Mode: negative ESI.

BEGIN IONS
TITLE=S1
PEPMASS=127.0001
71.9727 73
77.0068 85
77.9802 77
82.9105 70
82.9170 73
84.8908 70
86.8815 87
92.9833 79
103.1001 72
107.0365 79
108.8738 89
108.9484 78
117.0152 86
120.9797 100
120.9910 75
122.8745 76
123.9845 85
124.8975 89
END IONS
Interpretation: Reads as inorganic or metal-containing ion. tR 11.5 min. Energy setting: 30.

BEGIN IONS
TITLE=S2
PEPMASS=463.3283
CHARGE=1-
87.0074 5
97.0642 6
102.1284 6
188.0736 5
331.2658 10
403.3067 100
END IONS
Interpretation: The ion is C24H47O8-. A better scan would help confirm this. tR 11.6 min. Energy setting: 30.
Candidates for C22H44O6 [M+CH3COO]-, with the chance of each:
- 2-hexadecoxy-6-(hydroxymethyl)oxane-3,4,5-triol, CCCCCCCCCCCCCCCCOC1OC(CO)C(O)C(O)C1O (0.18)
- other (0.82)
Peaks:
- 403.3067 = C22H43O6- (C2H4O2 lost)

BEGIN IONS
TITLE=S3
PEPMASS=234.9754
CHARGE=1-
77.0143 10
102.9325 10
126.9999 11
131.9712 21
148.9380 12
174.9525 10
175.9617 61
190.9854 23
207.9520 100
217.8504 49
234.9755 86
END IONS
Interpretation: Reads as inorganic or metal-containing ion. tR 11.6 min. Energy setting: 30.

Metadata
Sample origin: Homo sapiens
Acquired on: Thermo Q Exactive HF hybrid Orbitrap
Study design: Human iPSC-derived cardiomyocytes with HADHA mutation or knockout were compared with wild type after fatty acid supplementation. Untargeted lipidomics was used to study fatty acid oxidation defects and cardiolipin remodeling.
Sample: time: 6 days; method: reversed phase C18, negative mode; treatment: fatty acid supplementation; mass range: lowmz; genotype: HADHA knockout; material: iPSC-derived cardiomyocytes
Study: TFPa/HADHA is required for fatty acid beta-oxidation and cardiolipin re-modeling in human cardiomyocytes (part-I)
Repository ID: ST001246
